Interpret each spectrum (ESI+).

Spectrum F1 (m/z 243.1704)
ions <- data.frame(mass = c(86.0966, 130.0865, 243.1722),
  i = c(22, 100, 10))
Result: By mass alone: 130.0865 C6H12NO2+, 86.0966 C5H12N+. No confident formula. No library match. It comes off at 224 s.

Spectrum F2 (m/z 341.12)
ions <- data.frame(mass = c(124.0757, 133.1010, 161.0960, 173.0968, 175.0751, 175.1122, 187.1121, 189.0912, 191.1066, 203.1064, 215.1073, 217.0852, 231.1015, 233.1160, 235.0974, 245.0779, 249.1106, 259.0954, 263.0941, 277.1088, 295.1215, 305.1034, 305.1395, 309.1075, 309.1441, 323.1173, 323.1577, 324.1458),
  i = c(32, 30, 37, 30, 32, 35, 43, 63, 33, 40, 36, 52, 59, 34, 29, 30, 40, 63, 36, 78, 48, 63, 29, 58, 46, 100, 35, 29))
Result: Likely calcium adduct ion: CaC14H25N2O3S+. It comes off at 224 s.

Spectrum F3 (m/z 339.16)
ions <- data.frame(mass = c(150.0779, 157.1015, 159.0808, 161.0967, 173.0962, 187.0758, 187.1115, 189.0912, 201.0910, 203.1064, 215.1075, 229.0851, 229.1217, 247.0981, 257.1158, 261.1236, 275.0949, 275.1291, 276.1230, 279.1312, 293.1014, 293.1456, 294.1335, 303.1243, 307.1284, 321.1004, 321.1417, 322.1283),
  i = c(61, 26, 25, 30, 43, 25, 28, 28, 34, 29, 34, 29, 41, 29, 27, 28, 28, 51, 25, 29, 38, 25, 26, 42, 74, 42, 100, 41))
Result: Likely calcium adduct ion: CaC15H27N2O4+. It comes off at 225 s.

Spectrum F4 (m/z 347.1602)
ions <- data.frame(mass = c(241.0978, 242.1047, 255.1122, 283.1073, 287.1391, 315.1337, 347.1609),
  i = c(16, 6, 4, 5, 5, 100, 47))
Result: No confident formula. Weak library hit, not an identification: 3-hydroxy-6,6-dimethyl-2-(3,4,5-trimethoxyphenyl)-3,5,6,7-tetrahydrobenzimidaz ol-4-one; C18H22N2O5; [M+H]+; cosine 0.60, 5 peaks. It comes off at 225 s.

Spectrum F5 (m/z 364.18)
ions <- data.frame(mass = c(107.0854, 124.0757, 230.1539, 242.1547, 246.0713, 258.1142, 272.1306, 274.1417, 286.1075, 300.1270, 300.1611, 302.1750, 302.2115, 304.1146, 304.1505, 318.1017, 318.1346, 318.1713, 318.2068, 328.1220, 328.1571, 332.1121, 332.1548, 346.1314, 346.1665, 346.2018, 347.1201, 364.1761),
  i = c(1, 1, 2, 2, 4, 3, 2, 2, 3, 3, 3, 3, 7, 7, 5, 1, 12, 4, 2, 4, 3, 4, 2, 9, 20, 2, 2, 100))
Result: By mass alone: 107.0854 C8H11+. No confident formula. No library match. It comes off at 230 s.

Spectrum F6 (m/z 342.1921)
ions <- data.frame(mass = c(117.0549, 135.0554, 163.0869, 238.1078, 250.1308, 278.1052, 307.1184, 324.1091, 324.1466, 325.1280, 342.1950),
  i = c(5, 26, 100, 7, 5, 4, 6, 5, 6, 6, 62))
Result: No confident formula. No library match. It comes off at 230 s.

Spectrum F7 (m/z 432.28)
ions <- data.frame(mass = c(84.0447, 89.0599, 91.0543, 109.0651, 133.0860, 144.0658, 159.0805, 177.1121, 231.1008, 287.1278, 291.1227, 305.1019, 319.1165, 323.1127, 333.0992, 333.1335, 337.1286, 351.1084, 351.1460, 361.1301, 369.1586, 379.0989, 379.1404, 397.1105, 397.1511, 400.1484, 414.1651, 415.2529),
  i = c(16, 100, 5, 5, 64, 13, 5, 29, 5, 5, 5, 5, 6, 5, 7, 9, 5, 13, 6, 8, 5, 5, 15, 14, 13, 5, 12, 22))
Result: By mass alone: 144.0658 C6H10NO3+, 133.0860 C6H13O3+, 89.0599 C4H9O2+, 84.0447 C4H6NO+. No confident formula. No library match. It comes off at 230 s.

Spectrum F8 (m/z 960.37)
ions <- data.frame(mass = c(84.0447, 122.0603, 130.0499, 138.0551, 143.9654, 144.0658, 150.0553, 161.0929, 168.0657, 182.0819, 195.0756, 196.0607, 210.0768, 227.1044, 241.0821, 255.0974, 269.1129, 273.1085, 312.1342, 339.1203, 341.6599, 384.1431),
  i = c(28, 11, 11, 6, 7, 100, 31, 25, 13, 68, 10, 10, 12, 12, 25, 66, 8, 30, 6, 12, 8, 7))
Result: By mass alone: 168.0657 C8H10NO3+, 144.0658 C6H10NO3+, 138.0551 C7H8NO2+, 130.0499 C5H8NO3+, 122.0603 C7H8NO+, 84.0447 C4H6NO+. No confident formula. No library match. It comes off at 231 s.

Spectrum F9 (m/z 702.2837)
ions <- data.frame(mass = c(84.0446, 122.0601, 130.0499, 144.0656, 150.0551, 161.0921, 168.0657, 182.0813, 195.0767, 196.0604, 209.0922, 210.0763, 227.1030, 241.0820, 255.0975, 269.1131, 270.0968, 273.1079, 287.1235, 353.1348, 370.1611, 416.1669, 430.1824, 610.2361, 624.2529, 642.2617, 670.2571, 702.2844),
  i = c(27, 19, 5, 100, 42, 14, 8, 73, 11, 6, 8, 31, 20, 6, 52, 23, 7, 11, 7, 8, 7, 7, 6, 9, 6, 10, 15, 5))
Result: By mass alone: 168.0657 C8H10NO3+, 161.0921 C6H13N2O3+, 144.0656 C6H10NO3+, 130.0499 C5H8NO3+, 84.0446 C4H6NO+. No confident formula. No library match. It comes off at 232 s.

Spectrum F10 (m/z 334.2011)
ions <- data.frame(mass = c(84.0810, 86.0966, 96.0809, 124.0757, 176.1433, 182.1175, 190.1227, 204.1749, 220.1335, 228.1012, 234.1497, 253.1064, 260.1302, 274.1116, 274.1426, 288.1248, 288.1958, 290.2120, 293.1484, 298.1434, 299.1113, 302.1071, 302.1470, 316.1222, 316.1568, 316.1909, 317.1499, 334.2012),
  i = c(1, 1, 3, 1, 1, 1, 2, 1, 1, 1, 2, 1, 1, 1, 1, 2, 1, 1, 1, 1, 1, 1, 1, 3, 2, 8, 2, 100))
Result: By mass alone: 96.0809 C6H10N+, 86.0966 C5H12N+, 84.0810 C5H10N+. No confident formula. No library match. It comes off at 233 s.

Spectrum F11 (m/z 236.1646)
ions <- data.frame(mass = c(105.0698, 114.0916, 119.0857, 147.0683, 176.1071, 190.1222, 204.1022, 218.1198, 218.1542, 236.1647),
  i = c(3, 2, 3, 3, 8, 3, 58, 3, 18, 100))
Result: By mass alone: 105.0698 C8H9+. No confident formula. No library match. It comes off at 233 s.

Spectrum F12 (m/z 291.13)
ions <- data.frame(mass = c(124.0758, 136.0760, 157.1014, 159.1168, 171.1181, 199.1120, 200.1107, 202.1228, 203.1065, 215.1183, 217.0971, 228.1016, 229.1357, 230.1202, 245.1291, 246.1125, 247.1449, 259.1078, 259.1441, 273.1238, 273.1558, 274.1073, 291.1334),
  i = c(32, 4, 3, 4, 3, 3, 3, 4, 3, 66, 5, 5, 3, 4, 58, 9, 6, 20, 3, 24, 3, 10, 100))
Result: By mass alone: 136.0760 C8H10NO+, 124.0758 C7H10NO+. No confident formula. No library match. It comes off at 234 s.

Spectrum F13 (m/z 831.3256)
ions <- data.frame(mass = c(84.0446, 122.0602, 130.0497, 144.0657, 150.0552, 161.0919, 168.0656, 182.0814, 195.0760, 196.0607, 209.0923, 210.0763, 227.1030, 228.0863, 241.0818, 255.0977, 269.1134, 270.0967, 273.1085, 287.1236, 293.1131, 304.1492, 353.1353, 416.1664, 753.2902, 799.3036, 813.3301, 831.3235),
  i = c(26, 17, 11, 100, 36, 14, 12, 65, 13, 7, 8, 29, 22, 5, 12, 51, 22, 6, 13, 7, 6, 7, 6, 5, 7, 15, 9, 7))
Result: By mass alone: 161.0919 C6H13N2O3+, 144.0657 C6H10NO3+, 130.0497 C5H8NO3+, 122.0602 C7H8NO+, 84.0446 C4H6NO+. No confident formula. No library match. It comes off at 234 s.

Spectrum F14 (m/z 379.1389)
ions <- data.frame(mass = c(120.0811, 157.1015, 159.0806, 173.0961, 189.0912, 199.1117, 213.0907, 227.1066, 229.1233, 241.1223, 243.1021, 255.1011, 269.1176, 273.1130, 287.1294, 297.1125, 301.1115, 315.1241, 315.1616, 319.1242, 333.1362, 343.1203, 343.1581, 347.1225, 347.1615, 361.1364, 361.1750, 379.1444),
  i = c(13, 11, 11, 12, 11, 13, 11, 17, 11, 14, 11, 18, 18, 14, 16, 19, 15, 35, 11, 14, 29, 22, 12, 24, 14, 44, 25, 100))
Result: By mass alone: 120.0811 C8H10N+. No confident formula. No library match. It comes off at 235 s.

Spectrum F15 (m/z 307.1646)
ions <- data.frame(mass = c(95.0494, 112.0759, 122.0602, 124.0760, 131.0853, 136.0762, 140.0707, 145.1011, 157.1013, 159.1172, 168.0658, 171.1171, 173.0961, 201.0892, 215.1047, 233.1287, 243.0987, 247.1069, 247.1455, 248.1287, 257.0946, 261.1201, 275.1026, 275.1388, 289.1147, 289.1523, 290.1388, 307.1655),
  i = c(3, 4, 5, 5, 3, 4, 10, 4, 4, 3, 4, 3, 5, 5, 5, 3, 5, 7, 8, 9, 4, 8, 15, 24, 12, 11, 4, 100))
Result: By mass alone: 171.1171 C13H15+, 168.0658 C8H10NO3+, 159.1172 C12H15+, 140.0707 C7H10NO2+, 136.0762 C8H10NO+, 131.0853 C10H11+, 124.0760 C7H10NO+, 122.0602 C7H8NO+, 112.0759 C6H10NO+, 95.0494 C6H7O+. No confident formula. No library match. It comes off at 235 s.

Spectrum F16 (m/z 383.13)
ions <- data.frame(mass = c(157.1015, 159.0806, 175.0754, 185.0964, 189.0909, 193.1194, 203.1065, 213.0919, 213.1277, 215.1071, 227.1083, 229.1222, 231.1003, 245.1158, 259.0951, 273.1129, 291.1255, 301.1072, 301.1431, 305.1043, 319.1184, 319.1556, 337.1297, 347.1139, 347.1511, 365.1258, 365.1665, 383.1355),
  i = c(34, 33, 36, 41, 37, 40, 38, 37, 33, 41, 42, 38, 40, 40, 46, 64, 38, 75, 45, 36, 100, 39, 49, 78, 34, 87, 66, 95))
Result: Likely calcium adduct ion: CaC18H28O4Cl+. It comes off at 236 s.

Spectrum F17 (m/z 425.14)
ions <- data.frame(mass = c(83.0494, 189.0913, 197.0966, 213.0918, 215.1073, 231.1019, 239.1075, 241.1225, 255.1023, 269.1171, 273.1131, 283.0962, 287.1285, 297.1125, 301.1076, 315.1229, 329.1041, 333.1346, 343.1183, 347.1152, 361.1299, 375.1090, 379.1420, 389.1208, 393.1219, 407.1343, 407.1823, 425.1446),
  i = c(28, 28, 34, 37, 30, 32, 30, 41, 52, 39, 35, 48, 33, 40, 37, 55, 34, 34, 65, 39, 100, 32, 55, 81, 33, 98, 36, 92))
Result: Likely calcium adduct ion: CaC15H31NO8S+. It comes off at 237 s.

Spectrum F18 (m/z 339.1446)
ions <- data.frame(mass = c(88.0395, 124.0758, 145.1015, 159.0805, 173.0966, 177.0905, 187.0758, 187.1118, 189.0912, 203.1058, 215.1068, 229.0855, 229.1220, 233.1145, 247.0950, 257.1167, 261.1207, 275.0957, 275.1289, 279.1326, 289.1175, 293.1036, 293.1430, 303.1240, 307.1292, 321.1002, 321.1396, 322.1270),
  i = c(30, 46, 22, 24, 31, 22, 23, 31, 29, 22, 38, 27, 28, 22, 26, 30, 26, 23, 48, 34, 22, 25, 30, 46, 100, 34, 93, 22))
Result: By mass alone: 124.0758 C7H10NO+, 88.0395 C3H6NO2+. No confident formula. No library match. It comes off at 238 s.

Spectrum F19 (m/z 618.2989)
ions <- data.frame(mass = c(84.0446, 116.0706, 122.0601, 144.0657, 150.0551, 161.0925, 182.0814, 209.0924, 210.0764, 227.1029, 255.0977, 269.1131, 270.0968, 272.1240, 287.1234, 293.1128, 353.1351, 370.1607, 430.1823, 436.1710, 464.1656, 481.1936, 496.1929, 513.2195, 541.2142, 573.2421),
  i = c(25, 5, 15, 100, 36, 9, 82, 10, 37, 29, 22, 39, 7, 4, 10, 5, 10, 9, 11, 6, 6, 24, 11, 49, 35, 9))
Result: By mass alone: 161.0925 C6H13N2O3+, 144.0657 C6H10NO3+, 116.0706 C5H10NO2+, 84.0446 C4H6NO+. No confident formula. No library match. It comes off at 238 s.

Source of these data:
Source given for the study: environmental samples
Mass spectrometer: Q Exactive
This injection: method: C18 reverse phase, positive ESI, Q Exactive; material: seawater dissolved organic matter; extract: PPL solid-phase extraction, methanol elution; latitude and longitude as deposited: 34.85 N, 121.43 W
Project: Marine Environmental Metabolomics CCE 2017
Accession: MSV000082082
